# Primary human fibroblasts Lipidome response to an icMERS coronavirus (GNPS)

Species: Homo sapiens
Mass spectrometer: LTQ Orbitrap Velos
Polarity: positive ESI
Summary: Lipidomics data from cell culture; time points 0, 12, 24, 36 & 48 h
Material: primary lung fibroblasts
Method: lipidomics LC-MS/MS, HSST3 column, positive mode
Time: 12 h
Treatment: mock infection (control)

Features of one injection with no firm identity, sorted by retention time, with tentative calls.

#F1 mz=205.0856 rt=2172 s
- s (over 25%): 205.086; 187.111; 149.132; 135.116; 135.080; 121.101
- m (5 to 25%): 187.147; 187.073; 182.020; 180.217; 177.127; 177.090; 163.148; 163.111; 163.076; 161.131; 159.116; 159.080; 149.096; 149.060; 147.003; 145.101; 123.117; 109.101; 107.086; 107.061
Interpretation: Ion formula C12H13O3+; adduct and structure open.

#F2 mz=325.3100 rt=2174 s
- s (over 25%): 325.308 [C21H41O2+ (precursor)]; 307.299 [C21H39O+ (loss of H2O)]
- m (5 to 25%): 289.288 [C21H37+ (loss of 2 H2O)]; 149.132 [C11H17+ (loss of C10H24O2)]; 135.116 [C10H15+ (loss of C11H26O2)]; 123.117 [C9H15+]; 121.101 [C9H13+]; 111.117 [C8H15+]; 109.101 [C8H13+]; 97.101 [C7H13+]; 95.085 [C7H11+]
- w (up to 5%): 283.318; 282.314; 233.225; 211.205; 205.194; 191.179; 177.163 [C13H21+ (loss of C8H20O2)]; 163.148 [C12H19+ (loss of C9H22O2)]; 153.126; 151.148; 143.106; 139.111 [C9H15O+ (loss of C12H26O)]; 137.132 [C10H17+ (loss of C11H24O2)]; 125.132; 125.096 [C8H13O+]; 113.096 [C7H13O+]; 111.080 [C7H11O+]; 107.085 [C8H11+]; 101.060; 99.080 [C6H11O+]; 97.065 [C6H9O+]; 93.070 [C7H9+]
Interpretation: Ion C21H41O2+, likely [M+H]+ of C21H40O2; structure open.

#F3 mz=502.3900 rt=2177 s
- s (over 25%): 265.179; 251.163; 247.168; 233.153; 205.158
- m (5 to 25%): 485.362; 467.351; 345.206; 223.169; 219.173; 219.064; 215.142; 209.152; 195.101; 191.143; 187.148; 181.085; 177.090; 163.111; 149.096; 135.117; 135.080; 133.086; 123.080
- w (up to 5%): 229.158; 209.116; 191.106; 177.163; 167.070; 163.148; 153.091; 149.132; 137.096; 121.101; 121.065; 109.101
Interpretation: Losses from the precursor: NH3 to 485.362, H2O + NH3 to 467.351. Ranked ion formulas (unconfirmed): C31H52NO4+ 0.65. Under C31H52NO4+: fragment formulas: 485.362 C31H49O4+, 467.351 C31H47O3+, 345.206 C21H29O4+, 265.179 C16H25O3+, 251.163 C15H23O3+, 247.168 C16H23O2+, 233.153 C15H21O2+, 223.169 C14H23O2+, 219.173 C15H23O+, 219.064 C12H11O4+, 215.142 C15H19O+, 209.152 C13H21O2+, 209.116 C12H17O3+, 205.158 C14H21O+, 195.101 C11H15O3+, 191.143 C13H19O+, 191.106 C12H15O2+, 187.148 C14H19+, 181.085 C10H13O3+, 177.163 C13H21+, 177.090 C11H13O2+, 167.070 C9H11O3+, 163.148 C12H19+, 163.111 C11H15O+, 153.091 C9H13O2+, 149.132 C11H17+, 149.096 C10H13O+, 137.096 C9H13O+, 135.117 C10H15+, 135.080 C9H11O+, 123.080 C8H11O+, 121.065 C8H9O+.

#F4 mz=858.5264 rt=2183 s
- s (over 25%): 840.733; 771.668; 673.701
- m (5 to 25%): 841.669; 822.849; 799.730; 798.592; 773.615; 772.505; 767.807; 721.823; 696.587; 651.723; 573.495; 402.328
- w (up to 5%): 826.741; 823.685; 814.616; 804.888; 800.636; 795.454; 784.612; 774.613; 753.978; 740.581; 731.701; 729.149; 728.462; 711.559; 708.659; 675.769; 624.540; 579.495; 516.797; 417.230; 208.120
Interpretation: Ion formula probably C46H78NNaO10P+. This scan alone may not settle the call. Some main peaks are unassigned, so the spectrum may be mixed.

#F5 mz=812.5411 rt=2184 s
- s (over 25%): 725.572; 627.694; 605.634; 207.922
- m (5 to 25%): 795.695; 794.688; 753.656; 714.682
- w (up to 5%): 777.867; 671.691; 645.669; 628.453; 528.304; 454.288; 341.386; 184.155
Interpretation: Ion formula probably C44H79NO10P+. Some main peaks are unassigned, so the spectrum may be mixed.

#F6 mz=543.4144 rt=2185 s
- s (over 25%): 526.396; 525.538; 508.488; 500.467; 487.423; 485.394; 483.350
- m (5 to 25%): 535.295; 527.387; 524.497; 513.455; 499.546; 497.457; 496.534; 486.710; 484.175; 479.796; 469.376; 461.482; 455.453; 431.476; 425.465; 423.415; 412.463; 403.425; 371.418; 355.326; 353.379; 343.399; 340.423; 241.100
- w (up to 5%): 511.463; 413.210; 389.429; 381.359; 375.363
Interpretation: Ion formula probably C33H55N2O4+. This scan alone may not settle the call.

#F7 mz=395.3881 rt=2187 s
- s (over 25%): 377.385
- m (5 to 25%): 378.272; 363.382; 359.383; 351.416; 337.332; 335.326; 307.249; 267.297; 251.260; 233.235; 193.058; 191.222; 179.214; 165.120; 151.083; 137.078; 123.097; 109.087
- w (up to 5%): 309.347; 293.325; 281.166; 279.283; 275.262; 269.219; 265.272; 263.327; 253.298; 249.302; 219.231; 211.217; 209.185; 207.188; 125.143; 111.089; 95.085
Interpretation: Ion formula C26H51O2+; adduct and structure open. This scan alone may not settle the call. Some main peaks are unassigned, so the spectrum may be mixed.

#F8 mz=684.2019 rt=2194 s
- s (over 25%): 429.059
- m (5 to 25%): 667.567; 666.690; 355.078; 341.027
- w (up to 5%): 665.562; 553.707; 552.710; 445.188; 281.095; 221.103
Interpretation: Reads as siloxane background ion. This scan alone may not settle the call.

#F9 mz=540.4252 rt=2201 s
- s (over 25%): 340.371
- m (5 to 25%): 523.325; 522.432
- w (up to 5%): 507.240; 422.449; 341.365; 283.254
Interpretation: Ion formula C31H58NO6+; adduct and structure open. This scan alone may not settle the call.

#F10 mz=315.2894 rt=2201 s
- s (over 25%): 283.263 [C18H35O2+ (loss of CH4O)]; 109.101 [C8H13+]; 95.085 [C7H11+]
- m (5 to 25%): 296.330; 259.241; 239.236 [C16H31O+ (loss of C3H8O2)]; 231.210 [C17H27+ (loss of C2H12O3)]; 231.171; 203.180; 189.164; 187.111; 183.062; 175.147; 161.132 [C12H17+ (loss of C7H22O3)]; 157.101; 147.115 [C11H15+ (loss of C8H24O3)]; 137.132 [C10H17+ (loss of C9H22O3)]; 133.102 [C10H13+ (loss of C9H26O3)]; 123.117 [C9H15+ (loss of C10H24O3)]; 121.101 [C9H13+ (loss of C10H26O3)]; 119.085 [C9H11+ (loss of C10H28O3)]; 97.101 [C7H13+]
- w (up to 5%): 297.221; 259.206; 217.194 [C16H25+ (loss of C3H14O3)]; 203.143; 177.163; 175.111; 163.148 [C12H19+ (loss of C7H20O3)]; 151.147 [C11H19+ (loss of C8H20O3)]; 147.080; 135.117 [C10H15+ (loss of C9H24O3)]; 135.079; 111.116 [C8H15+]; 111.044; 107.086
Interpretation: [M+H]+ of C19H38O3; a weak lead is 2-methoxyethyl hexadecanoate, CCCCCCCCCCCCCCCC(=O)OCCOC or something close to it.
Structure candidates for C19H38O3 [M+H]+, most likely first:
  2-methoxyethyl hexadecanoate, CCCCCCCCCCCCCCCC(=O)OCCOC (0.18)
  other (0.82)

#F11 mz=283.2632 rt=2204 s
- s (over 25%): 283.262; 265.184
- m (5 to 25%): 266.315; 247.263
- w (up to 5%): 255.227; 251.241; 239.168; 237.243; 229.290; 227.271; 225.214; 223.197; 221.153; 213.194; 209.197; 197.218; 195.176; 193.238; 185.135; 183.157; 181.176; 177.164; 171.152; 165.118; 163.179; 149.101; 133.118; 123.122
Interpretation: Ion formula C18H35O2+; adduct and structure open. This scan alone may not settle the call.

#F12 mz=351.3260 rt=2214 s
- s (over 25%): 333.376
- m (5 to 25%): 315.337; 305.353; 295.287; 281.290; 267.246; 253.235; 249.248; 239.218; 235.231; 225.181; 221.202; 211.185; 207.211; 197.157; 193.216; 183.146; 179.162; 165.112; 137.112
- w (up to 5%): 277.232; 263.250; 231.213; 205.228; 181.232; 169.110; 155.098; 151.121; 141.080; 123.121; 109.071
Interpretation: Ion formula C23H43O2+; adduct and structure open. This scan alone may not settle the call. Some main peaks are unassigned, so the spectrum may be mixed.

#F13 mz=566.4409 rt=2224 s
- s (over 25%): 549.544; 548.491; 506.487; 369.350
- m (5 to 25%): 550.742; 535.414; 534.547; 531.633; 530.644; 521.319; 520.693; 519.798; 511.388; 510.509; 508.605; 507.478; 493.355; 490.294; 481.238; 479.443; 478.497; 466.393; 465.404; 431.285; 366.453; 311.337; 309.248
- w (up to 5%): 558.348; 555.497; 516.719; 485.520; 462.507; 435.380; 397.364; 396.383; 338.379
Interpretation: Ion formula probably C33H60NO6+. Some main peaks are unassigned, so the spectrum may be mixed.

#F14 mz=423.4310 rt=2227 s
- s (over 25%): 140.143 [C9H18N+]; 99.092 [C5H11N2+]
- m (5 to 25%): 423.429 [C27H55N2O+ (precursor)]; 381.266; 350.341 [C23H44NO+ (loss of C4H11N)]; 155.154 [C9H19N2+]; 124.112 [C8H14N+]; 123.117 [C9H15+]; 112.075 [C6H10NO+]; 109.101 [C8H13+]; 98.096 [C6H12N+]
- w (up to 5%): 405.372; 377.377; 367.275; 348.362; 284.294 [C18H38NO+ (loss of C9H17N)]; 183.149; 169.133; 140.108; 138.127; 137.096; 121.101; 97.101; 95.085 [C7H11+]
Interpretation: Ion C27H55N2O+, likely [M+H]+ of C27H54N2O; structure open.
Structure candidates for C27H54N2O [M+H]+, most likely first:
  N-(2,2,6,6-tetramethylpiperidin-4-yl)octadecanamide, CCCCCCCCCCCCCCCCCC(=O)NC1CC(C)(C)NC(C)(C)C1 (0.38)
  other (0.62)

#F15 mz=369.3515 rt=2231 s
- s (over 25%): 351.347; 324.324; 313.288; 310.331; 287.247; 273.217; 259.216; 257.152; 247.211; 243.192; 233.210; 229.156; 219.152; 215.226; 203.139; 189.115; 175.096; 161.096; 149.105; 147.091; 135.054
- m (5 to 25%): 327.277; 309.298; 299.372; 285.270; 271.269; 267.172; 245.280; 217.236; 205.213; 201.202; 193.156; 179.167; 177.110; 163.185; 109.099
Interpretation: Ion formula C27H45+; adduct and structure open. This scan alone may not settle the call. Some main peaks are unassigned, so the spectrum may be mixed.

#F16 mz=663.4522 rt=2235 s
- s (over 25%): 495.264 [C30H40O4P+ (loss of C12H24)]; 439.202 [C26H32O4P+]; 383.139 [C22H24O4P+]
- m (5 to 25%): 551.327 [C34H48O4P+ (loss of C8H16)]
- w (up to 5%): 327.077; 184.073
Interpretation: Likely Tris(2,4-di-tert-butylphenyl)phosphate, CC(C)(C)c1ccc(OP(=O)(Oc2ccc(C(C)(C)C)cc2C(C)(C)C)Oc2ccc(C(C)(C)C)cc2C(C)(C)C)c(C(C)(C)C)c1 or a close isomer (C42H63O4P, [M+H]+).
Structure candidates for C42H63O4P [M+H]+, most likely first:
  Tris(2,4-di-tert-butylphenyl)phosphate, CC(C)(C)c1ccc(OP(=O)(Oc2ccc(C(C)(C)C)cc2C(C)(C)C)Oc2ccc(C(C)(C)C)cc2C(C)(C)C)c(C(C)(C)C)c1 (0.43)
  tris(3,5-ditert-butylphenyl) phosphate, CC(C)(C)c1cc(OP(=O)(Oc2cc(C(C)(C)C)cc(C(C)(C)C)c2)Oc2cc(C(C)(C)C)cc(C(C)(C)C)c2)cc(C(C)(C)C)c1 (0.03)
  other (0.54)
